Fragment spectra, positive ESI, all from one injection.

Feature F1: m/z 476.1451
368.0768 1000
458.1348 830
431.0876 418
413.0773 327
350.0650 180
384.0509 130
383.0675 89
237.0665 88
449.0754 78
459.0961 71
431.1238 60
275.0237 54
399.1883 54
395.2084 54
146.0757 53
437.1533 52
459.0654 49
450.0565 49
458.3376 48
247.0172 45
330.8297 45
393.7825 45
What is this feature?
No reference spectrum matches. Candidate ion formulas, none certain: C25H22N3O7+, score 0.30; C20H27N3NaO7S+, score 0.22. Mass differences fit H2O to 458.1348, C2H7N to 431.0876. Eluted at 61.0 min.

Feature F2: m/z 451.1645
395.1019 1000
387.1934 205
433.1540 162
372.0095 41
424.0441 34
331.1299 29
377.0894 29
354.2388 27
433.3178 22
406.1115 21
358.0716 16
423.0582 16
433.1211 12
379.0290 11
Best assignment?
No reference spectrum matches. Candidate ion formulas, none certain: C25H29ClNaO4+, score 0.13; C21H28N2O7P+, score 0.09. Mass differences fit H2O to 433.1540, C4H8 to 395.1019. Eluted at 61.0 min.

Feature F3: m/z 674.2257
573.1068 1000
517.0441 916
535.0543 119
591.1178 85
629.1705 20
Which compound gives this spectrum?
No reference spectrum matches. Candidate ion formulas, none certain: C27H41NNaO17+, score 0.12. Eluted at 61.2 min.

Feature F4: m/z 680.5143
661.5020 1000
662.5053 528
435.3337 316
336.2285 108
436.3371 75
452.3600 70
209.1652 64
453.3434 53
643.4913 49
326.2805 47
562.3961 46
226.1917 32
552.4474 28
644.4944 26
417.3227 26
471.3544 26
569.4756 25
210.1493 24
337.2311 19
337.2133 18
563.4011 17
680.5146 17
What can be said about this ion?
Tentative composition C36H67N6O6+. The selected precursor is its M+1 isotope peak. Confidence 0.73. Eluted at 61.4 min.

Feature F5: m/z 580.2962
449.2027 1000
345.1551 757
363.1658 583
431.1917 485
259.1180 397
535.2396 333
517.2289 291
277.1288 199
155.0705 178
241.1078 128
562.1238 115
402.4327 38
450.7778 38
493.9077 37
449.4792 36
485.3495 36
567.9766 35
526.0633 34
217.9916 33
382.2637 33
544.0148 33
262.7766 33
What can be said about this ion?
Ion C26H46NO13+, likely [M+NH4]+ of C26H42O13; structure open. Class: Carboxylic acids and derivatives. Confidence 0.86. Eluted at 61.6 min.
Annotated peaks: 155.0705 = C8H11O3+; 241.1078 = C12H17O5+; 259.1180 = C12H19O6+; 277.1288 = C12H21O7+; 345.1551 = C16H25O8+; 363.1658 = C16H27O9+; 431.1917 = C20H31O10+; 449.2027 = C20H33O11+; 517.2289 = C24H37O12+; 535.2396 = C24H39O13+
Possible structures for C26H42O13 [M+NH4]+ (probability): CCOC(=O)CC(C)OC(=O)CC(C)OC(=O)CC(C)OC(=O)CC(C)OC(=O)CC(C)OC(=O)CC(C)O (in silico) 0.18; none of these 0.82

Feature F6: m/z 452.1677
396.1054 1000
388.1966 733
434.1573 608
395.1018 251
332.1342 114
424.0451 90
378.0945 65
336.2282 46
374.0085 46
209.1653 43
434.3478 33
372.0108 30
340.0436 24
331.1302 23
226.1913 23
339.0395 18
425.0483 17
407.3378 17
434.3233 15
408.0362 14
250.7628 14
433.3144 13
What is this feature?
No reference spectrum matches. Candidate ion formulas, none certain: C18H31NO10P+, score 0.77; C20H31KNO8+, score 0.19. The first would be C18H30NO10P as [M+H]+. Assuming C18H31NO10P+: fragment formulas: 434.1573 C18H29NO9P+, 396.1054 C14H23NO10P+, 378.0945 C14H21NO9P+. Mass differences fit H2O to 434.1573, C4H8 to 396.1054. Eluted at 61.7 min.

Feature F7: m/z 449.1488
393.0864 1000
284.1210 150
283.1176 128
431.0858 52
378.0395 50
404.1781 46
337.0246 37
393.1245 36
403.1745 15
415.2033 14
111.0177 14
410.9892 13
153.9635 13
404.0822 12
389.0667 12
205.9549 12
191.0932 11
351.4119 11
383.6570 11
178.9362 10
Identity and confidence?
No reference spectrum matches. Candidate ion formulas, none certain: C20H25N4O6S+, score 0.20. Mass differences fit C4H8 to 393.0864. Eluted at 62.0 min.

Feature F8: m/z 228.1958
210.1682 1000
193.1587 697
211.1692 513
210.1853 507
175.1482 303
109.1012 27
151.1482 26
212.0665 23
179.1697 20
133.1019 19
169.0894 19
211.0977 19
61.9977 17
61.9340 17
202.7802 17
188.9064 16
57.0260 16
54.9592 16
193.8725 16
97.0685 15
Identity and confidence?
Composition C13H26NO2+; not identified further. Confidence 1.00. Eluted at 62.2 min.
Annotated peaks: 175.1482 = C13H19+; 193.1587 = C13H21O+; 210.1853 = C13H24NO+; 211.1692 = C13H23O2+
Possible structures for C13H25NO2 [M+H]+ (probability): 13-aminotridec-8-enoic acid, NCCCCC=CCCCCCCC(=O)O 0.20; none of these 0.80

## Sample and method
Source given for the study: environmental samples
Mass spectrometer: LTQ Orbitrap Velos Pro
Study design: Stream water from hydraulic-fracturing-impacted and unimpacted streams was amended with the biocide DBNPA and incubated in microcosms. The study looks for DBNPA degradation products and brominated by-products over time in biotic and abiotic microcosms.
Material: stream water
Microcosm type: biotic
Treatment: DBNPA biocide
Time: day 21
Health: hydraulic fracturing impacted
Setting: Laurel stream
Dataset: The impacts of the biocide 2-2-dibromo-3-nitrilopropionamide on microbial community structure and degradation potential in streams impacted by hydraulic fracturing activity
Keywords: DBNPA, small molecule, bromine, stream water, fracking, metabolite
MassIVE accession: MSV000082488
